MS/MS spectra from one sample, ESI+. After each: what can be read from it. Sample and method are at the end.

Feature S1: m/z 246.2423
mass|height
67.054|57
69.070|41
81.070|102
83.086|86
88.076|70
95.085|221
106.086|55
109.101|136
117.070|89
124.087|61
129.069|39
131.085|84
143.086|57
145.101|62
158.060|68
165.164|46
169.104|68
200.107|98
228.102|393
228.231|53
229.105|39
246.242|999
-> Ion formula probably C14H32NO2+. RT = 180 s

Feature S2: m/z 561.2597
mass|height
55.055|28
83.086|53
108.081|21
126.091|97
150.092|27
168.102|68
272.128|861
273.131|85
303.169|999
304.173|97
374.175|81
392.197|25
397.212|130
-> Low-mass fragments fit 126.091 C7H12NO+, 83.086 C6H11+. Formula: undetermined. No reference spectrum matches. RT = 180 s

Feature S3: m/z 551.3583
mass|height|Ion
55.055|30|
83.086|68|C6H11+
122.096|49|C8H12N+
126.091|89|C7H12NO+
136.112|46|C9H14N+
150.091|22|
166.086|67|C9H12NO2+
180.102|58|C10H14NO2+
300.182|50|
301.190|999|C18H25N2O2+
302.193|88|
303.169|22|
426.275|913|C25H36N3O3+
427.278|128|
551.359|724|precursor
-> Ion formula probably C32H47N4O4+. RT = 181 s

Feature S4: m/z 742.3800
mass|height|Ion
55.055|138|C4H7+
83.086|148|C6H11+
126.091|305|C7H12NO+
127.033|119|
150.091|142|C9H12NO+
164.071|86|C9H10NO2+
166.087|135|C9H12NO2+
180.102|238|C10H14NO2+
206.118|999|C12H16NO2+
216.102|195|C13H14NO2+
259.144|116|C15H19N2O2+
291.170|95|C16H23N2O3+
303.169|359|C17H23N2O3+
324.108|121|
326.105|270|C19H12N5O+
331.202|343|C19H27N2O3+
341.186|83|C20H25N2O3+
345.180|87|C19H25N2O4+
414.181|94|C25H24N3O3+
474.203|86|C27H28N3O5+
599.285|226|C34H39N4O6+
724.369|278|C41H50N5O7+ loss of H2O
-> Likely formula C41H51N5O8 ([M+H]+, ion C41H52N5O8+). RT = 182 s

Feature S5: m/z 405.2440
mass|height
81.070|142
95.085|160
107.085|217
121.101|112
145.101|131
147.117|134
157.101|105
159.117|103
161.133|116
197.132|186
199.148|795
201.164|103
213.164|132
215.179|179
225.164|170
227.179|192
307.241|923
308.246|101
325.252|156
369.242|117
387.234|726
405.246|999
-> Precursor loses H2O to 387.234. Ranked ion formulas (unconfirmed): C24H37O3S+, score 0.57. Under C24H37O3S+: fragments: 387.234 C24H35O2S+, 369.242 C24H33O3+, 325.252 C23H33O+, 307.241 C23H31+, 227.179 C17H23+, 225.164 C17H21+, 215.179 C16H23+, 213.164 C16H21+, 201.164 C15H21+, 199.148 C15H19+, 197.132 C15H17+, 161.133 C12H17+, 159.117 C12H15+, 157.101 C12H13+, 147.117 C11H15+, 145.101 C11H13+, 121.101 C9H13+, 107.085 C8H11+, 95.085 C7H11+, 81.070 C6H9+. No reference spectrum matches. RT = 185 s

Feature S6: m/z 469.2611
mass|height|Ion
97.065|94|C6H9O+
107.085|98|C8H11+
145.101|88|C11H13+
180.102|122|
197.132|83|C15H17+
199.148|357|C15H19+
209.133|120|C16H17+
211.148|77|C16H19+
213.164|90|C16H21+
227.180|79|C17H23+
240.138|351|
297.130|114|
307.241|443|C23H31+
325.126|78|
325.252|95|C23H33O+
335.237|183|C24H31O+
387.235|399|C24H35O2S+ loss of CH6O4
405.246|999|C24H37O3S+ loss of CH2O2 + H2O
406.250|113|
415.230|154|C25H35O3S+ loss of 3 H2O
433.243|150|C25H37O4S+ loss of 2 H2O
451.249|108|
-> Ion formula probably C25H41O6S+. RT = 185 s

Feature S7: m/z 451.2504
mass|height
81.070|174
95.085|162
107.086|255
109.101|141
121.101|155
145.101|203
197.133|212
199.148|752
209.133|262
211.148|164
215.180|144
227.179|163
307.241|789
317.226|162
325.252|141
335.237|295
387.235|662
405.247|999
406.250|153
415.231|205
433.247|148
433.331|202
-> Precursor loses 2 H2O to 415.231, CH2O2 to 405.247, CH2O2 + H2O to 387.235. Ranked ion formulas (unconfirmed): C25H39O5S+, score 0.85. If right, neutral C25H38O5S, [M+H]+. Under C25H39O5S+: fragments: 415.231 C25H35O3S+, 405.247 C24H37O3S+, 387.235 C24H35O2S+, 335.237 C24H31O+, 325.252 C23H33O+, 317.226 C24H29+, 307.241 C23H31+, 227.179 C17H23+, 215.180 C16H23+, 211.148 C16H19+, 209.133 C16H17+, 199.148 C15H19+, 197.133 C15H17+, 145.101 C11H13+, 121.101 C9H13+, 109.101 C8H13+, 107.086 C8H11+, 95.085 C7H11+, 81.070 C6H9+. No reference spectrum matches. RT = 185 s

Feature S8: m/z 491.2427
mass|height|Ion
55.055|5|
83.086|7|
93.070|5|
95.086|6|
126.091|9|
127.032|5|
128.040|6|
148.074|12|
180.102|6|
327.168|30|
335.196|7|
411.251|248|C24H36NaO4+ loss of CH4O2S
412.254|35|
418.218|15|
429.215|14|
446.213|8|
473.204|8|
491.244|999|precursor
-> Likely formula C25H40O6S ([M+Na]+, ion C25H40NaO6S+). This ion alone may not settle the call. RT = 185 s

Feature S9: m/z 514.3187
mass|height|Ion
55.055|203|C4H7+
81.070|77|C6H9+
83.086|236|C6H11+
91.054|74|C7H7+
93.070|73|C7H9+
95.086|136|C7H11+
108.081|70|
126.091|400|
140.069|68|
180.102|299|C10H14NO2+
182.118|78|C10H16NO2+
240.139|124|C16H18NO+
242.118|75|C15H16NO2+
270.113|172|C16H16NO3+
391.232|317|
437.236|67|C20H37O10+ loss of C3H11NO
449.211|63|
453.166|145|
454.167|174|
492.408|231|
496.176|116|
514.320|999|precursor
-> Ion formula probably C23H48NO11+. This scan alone may not settle the call. RT = 185 s

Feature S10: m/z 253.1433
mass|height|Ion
55.018|152|C3H3O+
69.070|124|C5H9+
81.070|154|C6H9+
87.044|125|C4H7O2+
97.065|148|C6H9O+
109.065|147|C7H9O+
111.044|119|C6H7O2+
118.065|740|
119.086|96|C9H11+
137.060|999|C8H9O2+
139.075|89|C8H11O2+
147.080|92|C10H11O+
147.117|113|C11H15+
161.096|90|C11H13O+ loss of C3H8O3
165.127|104|C11H17O+ loss of C3H4O3
175.112|113|C12H15O+ loss of C2H6O3
189.127|274|C13H17O+ loss of CH2O2 + H2O
193.086|95|C11H13O3+ loss of C3H8O
207.138|741|C13H19O2+ loss of CH2O2
217.123|188|C14H17O2+ loss of 2 H2O
235.131|403|
235.168|99|
-> Likely formula C14H20O4 ([M+H]+, ion C14H21O4+). RT = 186 s

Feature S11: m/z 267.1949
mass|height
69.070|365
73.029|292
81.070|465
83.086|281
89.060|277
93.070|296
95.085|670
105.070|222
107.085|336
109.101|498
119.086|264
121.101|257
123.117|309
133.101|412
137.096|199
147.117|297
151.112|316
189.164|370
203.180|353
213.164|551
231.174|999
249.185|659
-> Precursor loses H2O to 249.185, 2 H2O to 231.174, 3 H2O to 213.164, CH2O2 + H2O to 203.180. Low-mass fragments fit 151.112 C10H15O+, 147.117 C11H15+, 137.096 C9H13O+, 133.101 C10H13+, 123.117 C9H15+, 121.101 C9H13+, 119.086 C9H11+, 109.101 C8H13+, 107.085 C8H11+, 105.070 C8H9+, 95.085 C7H11+, 93.070 C7H9+, 89.060 C4H9O2+, 83.086 C6H11+, 81.070 C6H9+, 73.029 C3H5O2+, 69.070 C5H9+. Commonly read as 89.060 (polyethylene glycol unit), though other structures fit. Formula: undetermined. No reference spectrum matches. RT = 186 s

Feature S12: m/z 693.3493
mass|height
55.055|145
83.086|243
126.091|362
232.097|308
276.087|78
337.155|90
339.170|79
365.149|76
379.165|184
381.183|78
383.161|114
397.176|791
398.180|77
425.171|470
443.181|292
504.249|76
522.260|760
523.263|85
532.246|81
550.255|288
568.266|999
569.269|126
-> Low-mass fragments fit 126.091 C7H12NO+, 83.086 C6H11+, 55.055 C4H7+. Ranked ion formulas (unconfirmed): C35H54N2O10P+, score 0.13. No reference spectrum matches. RT = 186 s

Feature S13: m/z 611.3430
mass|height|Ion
108.081|154|C7H10N+
126.091|49|C7H12NO+
150.091|373|C9H12NO+
166.086|56|C9H12NO2+
167.090|21|
168.102|999|C9H14NO2+
169.105|54|
233.165|36|
275.175|197|C16H23N2O2+
293.185|560|C16H25N2O3+
294.189|57|
-> Ion formula probably C33H47N4O7+. Likely class: Tetrapyrroles and derivatives. RT = 188 s

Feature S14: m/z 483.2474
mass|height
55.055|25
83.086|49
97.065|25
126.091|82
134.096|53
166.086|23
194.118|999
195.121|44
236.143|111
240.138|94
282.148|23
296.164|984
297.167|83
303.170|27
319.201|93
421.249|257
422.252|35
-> Low-mass fragments fit 134.096 C9H12N+, 126.091 C7H12NO+. Formula: undetermined. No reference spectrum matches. RT = 188 s

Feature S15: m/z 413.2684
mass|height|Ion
81.070|417|C6H9+
93.070|421|C7H9+
95.085|416|C7H11+
105.070|281|C8H9+
107.085|313|C8H11+
119.085|309|C9H11+
121.101|301|C9H13+
126.055|369|
133.101|330|C10H13+
144.066|999|
145.101|268|C11H13+
169.101|300|C13H13+
223.149|325|C17H19+
251.179|438|C19H23+
269.190|250|C19H25O+
287.200|667|C19H27O2+
331.242|336|C25H31+ loss of CH6O4
349.253|543|C25H33O+ loss of CH2O2 + H2O
367.263|872|C25H35O2+ loss of CH2O2
377.248|969|C26H33O2+ loss of 2 H2O
395.258|734|C26H35O3+ loss of H2O
413.269|474|precursor
-> Ion formula probably C26H37O4+. RT = 188 s

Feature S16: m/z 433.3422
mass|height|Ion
81.070|96|C6H9+
95.085|94|C7H11+
107.085|77|C8H11+
109.101|99|C8H13+
121.101|73|C9H13+
135.117|103|C10H15+
147.117|98|C11H15+
149.132|97|C11H17+
161.132|98|C12H17+
163.148|73|C12H19+
175.148|72|C13H19+
215.179|100|C16H23+
247.169|89|C16H23O2+
261.184|69|C17H25O2+
339.268|72|C24H35O+ loss of C2H10N2O2
357.279|659|C24H37O2+ loss of C2H8N2O
358.282|81|
374.305|999|C24H40NO2+ loss of C2H5NO
375.309|128|
392.316|797|C24H42NO3+ loss of C2H3N
393.319|95|
410.326|72|
-> Ion formula probably C26H45N2O3+. This ion alone may not settle the call. RT = 189 s

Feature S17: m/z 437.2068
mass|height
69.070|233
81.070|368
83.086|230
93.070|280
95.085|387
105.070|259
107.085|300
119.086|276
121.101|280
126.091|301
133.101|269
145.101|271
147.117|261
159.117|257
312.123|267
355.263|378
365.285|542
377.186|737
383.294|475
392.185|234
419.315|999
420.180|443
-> Precursor loses NH3 to 420.180, CH3NO to 392.185, C2H4O2 to 377.186. Low-mass fragments fit 159.117 C12H15+, 147.117 C11H15+, 145.101 C11H13+, 133.101 C10H13+, 126.091 C7H12NO+, 121.101 C9H13+, 119.086 C9H11+, 107.085 C8H11+, 105.070 C8H9+, 95.085 C7H11+, 93.070 C7H9+, 83.086 C6H11+, 81.070 C6H9+, 69.070 C5H9+. Formula: undetermined. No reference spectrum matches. RT = 190 s

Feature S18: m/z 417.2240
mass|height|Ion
81.070|62|C6H9+
89.060|49|
95.086|57|C7H11+
107.085|69|C8H11+
109.101|46|C8H13+
119.085|42|C9H11+
121.101|56|C9H13+
133.101|43|C10H13+
135.117|53|C10H15+
145.101|46|C11H13+
147.117|41|C11H15+
149.132|41|C11H17+
253.195|36|C19H25+
335.273|66|
353.284|114|
354.287|66|
370.310|118|
371.313|65|
381.278|74|
382.282|38|
399.214|100|C22H32NaO5+ loss of H2O
417.224|999|precursor
-> Ion formula probably C22H34NaO6+. RT = 191 s

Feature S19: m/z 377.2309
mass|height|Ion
67.055|282|C5H7+
81.070|898|C6H9+
83.086|342|C6H11+
93.070|312|C7H9+
95.085|999|C7H11+
107.085|426|C8H11+
109.101|587|C8H13+
121.101|596|C9H13+
123.117|255|C9H15+
135.117|902|C10H15+
149.132|793|C11H17+
163.148|544|C12H19+
177.127|193|C12H17O+
177.164|243|C13H21+
181.122|189|C11H17O2+
195.138|350|C12H19O2+
203.179|189|C15H23+
249.185|219|C16H25O2+
263.200|169|C17H27O2+
359.295|648|
360.298|373|
377.230|976|precursor
-> Ion formula probably C20H34NaO5+. This scan alone may not settle the call. RT = 192 s

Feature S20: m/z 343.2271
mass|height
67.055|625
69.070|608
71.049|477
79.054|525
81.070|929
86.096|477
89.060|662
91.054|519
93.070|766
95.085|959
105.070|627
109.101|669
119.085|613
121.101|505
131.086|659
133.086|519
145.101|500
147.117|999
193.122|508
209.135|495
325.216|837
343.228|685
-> Precursor loses H2O to 325.216. Low-mass fragments fit 147.117 C11H15+, 145.101 C11H13+, 133.086 C6H13O3+, 131.086 C10H11+, 121.101 C9H13+, 119.085 C9H11+, 109.101 C8H13+, 105.070 C8H9+, 95.085 C7H11+, 93.070 C7H9+, 91.054 C7H7+, 89.060 C4H9O2+, 86.096 C5H12N+, 81.070 C6H9+, 79.054 C6H7+, 71.049 C4H7O+, 69.070 C5H9+, 67.055 C5H7+. Commonly read as 133.086 (polyethylene glycol unit), 91.054 (benzyl or tropylium), 89.060 (polyethylene glycol unit), though other structures fit. Formula: undetermined. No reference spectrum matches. RT = 193 s

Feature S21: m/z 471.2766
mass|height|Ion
81.070|246|C6H9+
93.070|126|C7H9+
107.085|220|C8H11+
119.086|118|C9H11+
121.101|169|C9H13+
133.101|126|C10H13+
157.101|105|C12H13+
159.117|152|C12H15+
185.133|100|C14H17+
211.148|333|C16H19+
213.164|311|C16H21+
223.148|138|C17H19+
227.179|103|C17H23+
229.159|131|C16H21O+
293.156|142|C17H25O2S+
319.242|657|C24H31+
337.252|638|C24H33O+
355.263|601|C24H35O2+
399.235|510|C25H35O2S+ loss of H8O4
417.246|999|C25H37O3S+ loss of 3 H2O
418.249|131|
435.257|629|C25H39O4S+ loss of 2 H2O
-> Likely formula C25H42O6S ([M+H]+, ion C25H43O6S+). RT = 193 s.
Chance of each structure for C25H42O6S [M+H]+: 0.12 CC(CCC(=O)O)C1CCC2C3C(O)CC4CC(S(C)(=O)=O)CCC4(C)C3CC(O)C12C (in silico); 0.03 CC(CCC(=O)O)C1CCC2C3C(O)CC4CC(O)CC(S(C)(=O)=O)C4(C)C3CCC12C; 0.85 not listed

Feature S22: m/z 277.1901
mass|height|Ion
55.055|32|
83.086|84|C6H11+
96.081|22|
124.112|213|C8H14N+
126.091|101|C7H12NO+
152.107|999|C9H14NO+
153.110|40|
154.968|22|
249.196|28|
277.191|86|precursor
-> Ion formula probably C16H25N2O2+. RT = 194 s

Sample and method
Source given for the study: environmental samples
MS platform: Q Exactive
Preparation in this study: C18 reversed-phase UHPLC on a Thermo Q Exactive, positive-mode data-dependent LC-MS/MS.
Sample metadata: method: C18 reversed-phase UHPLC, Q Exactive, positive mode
Data set: EMP 500 Metabolomics
Repository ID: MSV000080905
